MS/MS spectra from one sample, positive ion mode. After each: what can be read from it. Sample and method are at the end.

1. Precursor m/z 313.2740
Peak: 81.070, Intensity: 11 "C6H9+"
Peak: 83.086, Intensity: 7 "C6H11+"
Peak: 84.960, Intensity: 2
Peak: 85.101, Intensity: 22 "C6H13+"
Peak: 89.060, Intensity: 3
Peak: 92.936, Intensity: 2
Peak: 95.085, Intensity: 19 "C7H11+"
Peak: 97.101, Intensity: 8 "C7H13+"
Peak: 103.075, Intensity: 5 "C5H11O2+"
Peak: 109.101, Intensity: 9 "C8H13+"
Peak: 110.966, Intensity: 1
Peak: 119.887, Intensity: 2
Peak: 123.117, Intensity: 5 "C9H15+ (loss of C10H22O3)"
Peak: 125.843, Intensity: 2
Peak: 137.132, Intensity: 3 "C10H17+ (loss of C9H20O3)"
Peak: 138.075, Intensity: 2
Peak: 165.163, Intensity: 2 "C12H21+ (loss of C7H16O3)"
Peak: 170.047, Intensity: 2
Peak: 172.888, Intensity: 2
Peak: 239.237, Intensity: 4 "C16H31O+ (loss of C3H6O2)"
Peak: 248.901, Intensity: 3
Peak: 257.247, Intensity: 8 "C16H33O2+ (loss of C3H4O)"
Peak: 263.096, Intensity: 2
Peak: 313.274, Intensity: 100 "precursor"
ID: Probably MG 16:0, C19H38O4, as [M+H-H2O]+. RT 5.2 min.

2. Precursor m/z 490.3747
Peak: 101.981, Intensity: 5
Peak: 104.107, Intensity: 37 "C5H14NO+"
Peak: 118.086, Intensity: 23 "C5H12NO2+"
Peak: 132.102, Intensity: 12 "C6H14NO2+"
Peak: 217.817, Intensity: 6
Peak: 252.144, Intensity: 53 "C10H22NO6+"
Peak: 398.430, Intensity: 6
Peak: 446.066, Intensity: 6
Peak: 470.721, Intensity: 6
Peak: 472.301, Intensity: 7
Peak: 472.361, Intensity: 28
Peak: 477.795, Intensity: 6
Peak: 490.374, Intensity: 100 "precursor"
ID: Ion formula probably C26H52NO7+. A better scan would help confirm this. RT 5.2 min.

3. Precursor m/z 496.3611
Peak: 393.298, Intensity: 71 "C22H42NaO4+ (loss of C4H9NO2)"
Peak: 409.292, Intensity: 100 "C22H42NaO5+ (loss of C4H9NO)"
Peak: 437.286, Intensity: 5 "C23H42NaO6+ (loss of C3H9N)"
Peak: 496.361, Intensity: 45 "precursor"
ID: Ion formula probably C26H51NNaO6+. A better scan would help confirm this. RT 5.2 min.

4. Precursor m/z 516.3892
Peak: 86.096, Intensity: 4 "C5H12N+"
Peak: 104.107, Intensity: 100 "C5H14NO+"
Peak: 132.102, Intensity: 19 "C6H14NO2+"
Peak: 252.144, Intensity: 11 "C10H22NO6+"
Peak: 498.379, Intensity: 4 "C28H52NO6+ (loss of H2O)"
Peak: 516.389, Intensity: 90 "precursor"
ID: [M+H]+ of C28H53NO7; a weak lead is LDGCC 18:1, CCCCCCCCC=CCCCCCCCC(=O)OCC(O)COC(OCC[N+](C)(C)C)C(=O)[O-] or something close to it. RT 5.3 min.
Ranked candidates for C28H53NO7 [M+H]+: LDGCC 18:1, CCCCCCCCC=CCCCCCCCC(=O)OCC(O)COC(OCC[N+](C)(C)C)C(=O)[O-], p=0.63; not listed, p=0.37

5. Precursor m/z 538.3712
Peak: 140.068, Intensity: 8 "C5H11NNaO2+"
Peak: 417.298, Intensity: 14
Peak: 435.309, Intensity: 6 "C24H44NaO5+ (loss of C4H9NO2)"
Peak: 479.298, Intensity: 100 "C25H44NaO7+ (loss of C3H9N)"
Peak: 538.371, Intensity: 10 "precursor"
ID: Ion formula probably C28H53NNaO7+. RT 5.3 min.

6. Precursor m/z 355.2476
Peak: 79.054, Intensity: 8 "C6H7+"
Peak: 81.070, Intensity: 20 "C6H9+"
Peak: 91.054, Intensity: 8 "C7H7+"
Peak: 93.070, Intensity: 21 "C7H9+"
Peak: 95.049, Intensity: 7 "C6H7O+"
Peak: 95.085, Intensity: 14 "C7H11+"
Peak: 97.028, Intensity: 19 "C5H5O2+"
Peak: 99.080, Intensity: 4
Peak: 105.070, Intensity: 6 "C8H9+"
Peak: 107.085, Intensity: 6 "C8H11+"
Peak: 109.065, Intensity: 7 "C7H9O+"
Peak: 109.101, Intensity: 6 "C8H13+"
Peak: 111.044, Intensity: 10 "C6H7O2+"
Peak: 113.060, Intensity: 4 "C6H9O2+"
Peak: 119.085, Intensity: 8 "C9H11+"
Peak: 121.065, Intensity: 10 "C8H9O+"
Peak: 121.101, Intensity: 11 "C9H13+"
Peak: 123.044, Intensity: 7 "C7H7O2+"
Peak: 123.080, Intensity: 8 "C8H11O+"
Peak: 131.086, Intensity: 15 "C10H11+"
Peak: 133.101, Intensity: 6 "C10H13+"
Peak: 135.080, Intensity: 6 "C9H11O+"
Peak: 137.096, Intensity: 5 "C9H13O+"
Peak: 139.111, Intensity: 4 "C9H15O+"
Peak: 149.096, Intensity: 17 "C10H13O+"
Peak: 153.091, Intensity: 6 "C9H13O2+"
Peak: 161.132, Intensity: 6 "C12H17+ (loss of C8H18O5)"
Peak: 163.112, Intensity: 5 "C11H15O+ (loss of C9H20O4)"
Peak: 165.127, Intensity: 10 "C11H17O+ (loss of C9H18O4)"
Peak: 171.117, Intensity: 4
Peak: 181.122, Intensity: 100 "C11H17O2+ (loss of C9H18O3)"
Peak: 189.127, Intensity: 5 "C13H17O+ (loss of C7H18O4)"
Peak: 207.138, Intensity: 5 "C13H19O2+ (loss of C7H16O3)"
Peak: 277.217, Intensity: 4
Peak: 305.211, Intensity: 24 "C19H29O3+ (loss of CH6O2)"
Peak: 321.242, Intensity: 20
ID: Ion C20H35O5+, likely [M+H]+ of C20H34O5; structure open. RT 5.3 min.

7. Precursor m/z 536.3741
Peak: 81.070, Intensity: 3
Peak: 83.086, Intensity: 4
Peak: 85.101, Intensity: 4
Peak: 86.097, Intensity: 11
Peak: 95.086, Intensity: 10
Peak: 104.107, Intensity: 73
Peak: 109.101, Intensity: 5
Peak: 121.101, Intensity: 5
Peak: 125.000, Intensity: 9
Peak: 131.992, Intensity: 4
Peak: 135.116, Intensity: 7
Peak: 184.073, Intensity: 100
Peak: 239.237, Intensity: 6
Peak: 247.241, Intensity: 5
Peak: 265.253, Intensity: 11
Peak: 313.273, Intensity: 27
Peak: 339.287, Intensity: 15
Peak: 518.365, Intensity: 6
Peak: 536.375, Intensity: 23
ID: By mass alone: 135.116 C10H15+, 121.101 C9H13+, 104.107 C5H14NO+, 95.086 C7H11+, 86.097 C5H12N+. Often a marker: 104.107 (choline); isomers are possible. Formula: undetermined. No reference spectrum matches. RT 5.3 min.

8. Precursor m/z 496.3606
Peak: 393.297, Intensity: 19 "C22H42NaO4+ (loss of C4H9NO2)"
Peak: 409.292, Intensity: 100 "C22H42NaO5+ (loss of C4H9NO)"
Peak: 496.360, Intensity: 48 "precursor"
ID: Ion formula probably C26H51NNaO6+. A better scan would help confirm this. RT 5.3 min.

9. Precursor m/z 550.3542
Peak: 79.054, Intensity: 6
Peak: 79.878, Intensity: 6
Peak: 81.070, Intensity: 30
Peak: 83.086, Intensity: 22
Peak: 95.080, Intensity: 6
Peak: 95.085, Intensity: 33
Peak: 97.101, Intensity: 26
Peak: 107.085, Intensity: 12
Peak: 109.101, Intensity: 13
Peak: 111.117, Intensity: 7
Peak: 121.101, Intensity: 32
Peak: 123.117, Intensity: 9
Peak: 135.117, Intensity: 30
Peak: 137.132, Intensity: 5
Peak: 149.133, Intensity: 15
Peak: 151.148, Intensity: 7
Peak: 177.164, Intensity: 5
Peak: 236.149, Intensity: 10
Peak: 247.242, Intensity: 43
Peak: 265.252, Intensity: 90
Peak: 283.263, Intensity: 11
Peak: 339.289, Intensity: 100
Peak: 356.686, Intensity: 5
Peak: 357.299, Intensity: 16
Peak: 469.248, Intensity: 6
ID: By mass alone: 151.148 C11H19+, 149.133 C11H17+, 137.132 C10H17+, 135.117 C10H15+, 123.117 C9H15+, 121.101 C9H13+, 111.117 C8H15+, 109.101 C8H13+, 107.085 C8H11+, 97.101 C7H13+, 95.085 C7H11+, 83.086 C6H11+, 81.070 C6H9+, 79.054 C6H7+. Tentative formulas, best first: C34H48NO5+ (95% of fragment height). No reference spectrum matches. RT 5.4 min.

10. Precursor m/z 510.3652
Peak: 81.070, Intensity: 10 "C6H9+"
Peak: 83.086, Intensity: 10 "C6H11+"
Peak: 85.101, Intensity: 11 "C6H13+"
Peak: 95.086, Intensity: 16 "C7H11+"
Peak: 97.102, Intensity: 5 "C7H13+"
Peak: 109.101, Intensity: 8 "C8H13+"
Peak: 123.117, Intensity: 5 "C9H15+"
Peak: 140.068, Intensity: 6
Peak: 239.237, Intensity: 22 "C16H31O+"
Peak: 257.247, Intensity: 7 "C16H33O2+"
Peak: 313.274, Intensity: 100 "C19H37O3+ (loss of C6H15NO6)"
Peak: 331.284, Intensity: 8 "C19H39O4+ (loss of C6H13NO5)"
Peak: 394.258, Intensity: 3
Peak: 407.314, Intensity: 7
Peak: 423.307, Intensity: 31
ID: Ion formula probably C25H52NO9+. A better scan would help confirm this. RT 5.4 min.

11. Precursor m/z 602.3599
Peak: 81.070, Intensity: 7 "C6H9+"
Peak: 83.086, Intensity: 8 "C6H11+"
Peak: 85.101, Intensity: 10 "C6H13+"
Peak: 95.085, Intensity: 17 "C7H11+"
Peak: 97.101, Intensity: 9 "C7H13+"
Peak: 109.101, Intensity: 9 "C8H13+"
Peak: 111.117, Intensity: 6 "C8H15+"
Peak: 123.117, Intensity: 9 "C9H15+"
Peak: 137.132, Intensity: 4
Peak: 267.268, Intensity: 19 "C18H35O+"
Peak: 285.279, Intensity: 5 "C18H37O2+"
Peak: 341.305, Intensity: 100 "C21H41O3+"
Peak: 359.314, Intensity: 8
ID: A weak lead: SQMG 18:0, C27H52O11S, [M+NH4]+. RT 5.4 min.

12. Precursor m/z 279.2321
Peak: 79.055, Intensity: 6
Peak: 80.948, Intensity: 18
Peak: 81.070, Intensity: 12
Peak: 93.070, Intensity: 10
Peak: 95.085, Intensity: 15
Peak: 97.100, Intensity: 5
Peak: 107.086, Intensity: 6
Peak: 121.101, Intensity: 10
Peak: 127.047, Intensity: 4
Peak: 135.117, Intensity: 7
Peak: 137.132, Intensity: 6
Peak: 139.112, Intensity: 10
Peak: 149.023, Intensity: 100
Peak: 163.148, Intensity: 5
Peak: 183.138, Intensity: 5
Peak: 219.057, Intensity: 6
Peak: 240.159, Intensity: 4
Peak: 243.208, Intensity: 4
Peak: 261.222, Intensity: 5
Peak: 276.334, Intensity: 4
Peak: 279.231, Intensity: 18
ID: Composition C18H31O2+; not identified further. Some main peaks are unassigned, so the spectrum may be mixed. RT 5.6 min.

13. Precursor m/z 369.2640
Peak: 81.070, Intensity: 13 "C6H9+"
Peak: 83.049, Intensity: 8 "C5H7O+"
Peak: 84.960, Intensity: 12
Peak: 93.070, Intensity: 8 "C7H9+"
Peak: 95.086, Intensity: 15 "C7H11+"
Peak: 107.085, Intensity: 14 "C8H11+"
Peak: 109.101, Intensity: 10 "C8H13+"
Peak: 111.044, Intensity: 64 "C6H7O2+"
Peak: 121.101, Intensity: 9 "C9H13+"
Peak: 123.081, Intensity: 7 "C8H11O+"
Peak: 125.060, Intensity: 22 "C7H9O2+"
Peak: 125.096, Intensity: 12 "C8H13O+"
Peak: 133.101, Intensity: 9 "C10H13+"
Peak: 135.117, Intensity: 6 "C10H15+"
Peak: 137.060, Intensity: 44 "C8H9O2+"
Peak: 149.097, Intensity: 8 "C10H13O+"
Peak: 149.132, Intensity: 6 "C11H17+"
Peak: 151.112, Intensity: 28 "C10H15O+"
Peak: 153.091, Intensity: 64 "C9H13O2+"
Peak: 154.099, Intensity: 9
Peak: 163.112, Intensity: 9 "C11H15O+"
Peak: 167.107, Intensity: 16 "C10H15O2+"
Peak: 179.143, Intensity: 7 "C12H19O+ (loss of C9H18O4)"
Peak: 181.122, Intensity: 25 "C11H17O2+ (loss of C10H20O3)"
Peak: 213.168, Intensity: 6
Peak: 217.818, Intensity: 6
Peak: 249.149, Intensity: 6
Peak: 249.184, Intensity: 12 "C16H25O2+ (loss of C5H12O3)"
Peak: 267.161, Intensity: 8
Peak: 277.180, Intensity: 20
Peak: 307.228, Intensity: 6
Peak: 319.227, Intensity: 11 "C20H31O3+ (loss of CH6O2)"
Peak: 335.258, Intensity: 100
Peak: 336.267, Intensity: 15
Peak: 351.187, Intensity: 24
Peak: 369.261, Intensity: 8 "precursor"
ID: Ion C21H37O5+, likely [M+H]+ of C21H36O5; structure open. RT 5.6 min.

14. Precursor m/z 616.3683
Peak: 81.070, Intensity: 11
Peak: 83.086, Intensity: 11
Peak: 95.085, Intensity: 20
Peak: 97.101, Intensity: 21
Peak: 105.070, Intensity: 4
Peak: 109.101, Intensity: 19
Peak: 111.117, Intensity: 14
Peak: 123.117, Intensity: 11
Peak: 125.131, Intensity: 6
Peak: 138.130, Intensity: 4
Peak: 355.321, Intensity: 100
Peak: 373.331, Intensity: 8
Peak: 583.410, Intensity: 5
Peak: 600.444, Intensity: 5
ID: Tentative formulas, best first: C31H54NO11+ (82% of fragment height). If C31H54NO11+: peaks explained: 373.331 C22H45O4+, 355.321 C22H43O3+, 123.117 C9H15+, 111.117 C8H15+, 109.101 C8H13+, 97.101 C7H13+, 95.085 C7H11+, 83.086 C6H11+, 81.070 C6H9+. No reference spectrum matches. RT 5.7 min.

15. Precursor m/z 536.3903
Peak: 433.329, Intensity: 21 "C25H46NaO4+ (loss of C4H9NO2)"
Peak: 449.323, Intensity: 100 "C25H46NaO5+ (loss of C4H9NO)"
Peak: 536.391, Intensity: 50 "precursor"
ID: Ion formula probably C29H55NNaO6+. A better scan would help confirm this. RT 5.7 min.

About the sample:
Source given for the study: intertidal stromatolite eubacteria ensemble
Instrument: Q Exactive
Preparation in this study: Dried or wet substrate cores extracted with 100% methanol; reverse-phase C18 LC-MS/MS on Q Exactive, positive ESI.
Extract: methanol (100%)
Material: stromatolite substrate core
Core depth: top
Method: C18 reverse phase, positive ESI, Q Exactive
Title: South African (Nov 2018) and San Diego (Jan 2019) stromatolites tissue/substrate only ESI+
